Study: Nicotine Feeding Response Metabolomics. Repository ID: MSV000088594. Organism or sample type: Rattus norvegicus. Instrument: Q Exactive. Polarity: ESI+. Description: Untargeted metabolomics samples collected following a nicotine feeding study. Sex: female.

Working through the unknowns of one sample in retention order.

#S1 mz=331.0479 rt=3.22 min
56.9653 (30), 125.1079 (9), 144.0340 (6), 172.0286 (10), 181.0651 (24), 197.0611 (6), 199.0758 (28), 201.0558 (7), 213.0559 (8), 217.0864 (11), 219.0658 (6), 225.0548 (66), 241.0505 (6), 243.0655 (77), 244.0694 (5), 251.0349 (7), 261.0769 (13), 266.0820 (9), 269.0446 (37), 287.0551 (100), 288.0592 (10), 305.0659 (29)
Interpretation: Reads as calcium adduct ion (CaC15H15O6+). A better scan would help confirm this. Confidence 0.62.

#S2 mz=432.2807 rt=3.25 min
87.0442 (5) C4H7O2+, 89.0598 (100) C4H9O2+ (piece *CCOCCO), 90.0632 (4), 133.0863 (63) C6H13O3+ (piece *CCOCCOCCO), 134.0895 (4), 177.1125 (13) C8H17O4+ (piece *CCOCCOCCOCCO), 415.2541 (10) C18H39O10+ loss of NH3
Interpretation: Likely Nonaethylene glycol, OCCOCCOCCOCCOCCOCCOCCOCCOCCO (C18H38O10, [M+NH4]+). Confidence 0.88.
Structure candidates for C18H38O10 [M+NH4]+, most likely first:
Nonaethylene glycol, OCCOCCOCCOCCOCCOCCOCCOCCOCCO 0.88
none of these 0.12

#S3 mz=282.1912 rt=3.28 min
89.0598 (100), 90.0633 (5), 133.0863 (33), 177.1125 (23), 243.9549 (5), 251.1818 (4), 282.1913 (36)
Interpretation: By mass alone: 133.0863 C6H13O3+, 89.0598 C4H9O2+. Possible markers: 133.0863 (polyethylene glycol unit), 89.0598 (polyethylene glycol unit). Ranked ion formulas (unconfirmed): C12H28NO6+ 0.48. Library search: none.

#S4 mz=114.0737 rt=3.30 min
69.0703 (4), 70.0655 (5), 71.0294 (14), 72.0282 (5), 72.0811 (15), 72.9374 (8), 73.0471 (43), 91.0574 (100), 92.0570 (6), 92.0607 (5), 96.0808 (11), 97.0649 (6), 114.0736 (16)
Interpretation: No formula scored well. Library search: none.

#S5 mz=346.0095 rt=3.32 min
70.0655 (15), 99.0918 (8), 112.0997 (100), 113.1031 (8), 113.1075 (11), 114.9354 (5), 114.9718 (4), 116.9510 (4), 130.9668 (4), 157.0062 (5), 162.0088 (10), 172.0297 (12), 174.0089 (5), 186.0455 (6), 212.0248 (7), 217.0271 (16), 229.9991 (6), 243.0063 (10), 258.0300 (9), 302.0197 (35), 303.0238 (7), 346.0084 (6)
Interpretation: Losses from the precursor: CO2 to 302.0197. By mass alone: 113.1075 C6H13N2+, 99.0918 C5H11N2+, 70.0655 C4H8N+. Possible markers: 70.0655 (proline immonium). No formula scored well. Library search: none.

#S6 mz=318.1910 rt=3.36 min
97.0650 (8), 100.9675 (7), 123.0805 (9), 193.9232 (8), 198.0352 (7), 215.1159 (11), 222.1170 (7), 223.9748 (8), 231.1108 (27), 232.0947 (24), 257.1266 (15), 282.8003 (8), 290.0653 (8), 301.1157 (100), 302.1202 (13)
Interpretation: By mass alone: 123.0805 C8H11O+, 97.0650 C6H9O+. No formula scored well. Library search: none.

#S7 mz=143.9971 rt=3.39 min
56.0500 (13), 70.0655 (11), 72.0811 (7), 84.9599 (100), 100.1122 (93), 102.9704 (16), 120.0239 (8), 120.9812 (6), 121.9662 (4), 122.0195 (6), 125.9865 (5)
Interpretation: No formula scored well. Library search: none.

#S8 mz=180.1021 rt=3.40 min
66.9388 (6), 85.0286 (10) C4H5O2+ loss of C6H9N, 93.0700 (13) C7H9+ loss of C3H5NO2, 105.0339 (13) C7H5O+ loss of C3H9NO, 107.0857 (9) C8H11+ loss of C2H3NO2, 111.9685 (41), 112.9670 (19), 121.0651 (57) C8H9O+ loss of C2H5NO, 121.1015 (15) C9H13+ loss of CHNO2, 123.0443 (9) C7H7O2+ loss of C3H7N, 123.0806 (51) C8H11O+ loss of C2H3NO, 125.8613 (6), 126.0665 (10), 129.9792 (11), 134.9975 (8), 135.0807 (10) C9H11O+ loss of CH3NO, 139.0749 (13) C8H11O2+ loss of C2H3N, 139.9634 (12), 140.9622 (9), 152.1072 (100) C9H14NO+ loss of CO, 157.9746 (8), 180.1022 (83) precursor
Interpretation: Likely formula C10H13NO2 ([M+H]+, ion C10H14NO2+). Confidence 0.86.
Structure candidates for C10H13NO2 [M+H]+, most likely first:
fusaric acid, CCCCc1ccc(C(=O)O)nc1 0.31
C=C1CC(C)(C)C(NC=O)=CC1=O 0.07
3,4-di(propan-2-ylidene)pyrrolidine-2,5-dione, CC(C)=C1C(=O)NC(=O)C1=C(C)C 0.06
none of these 0.56
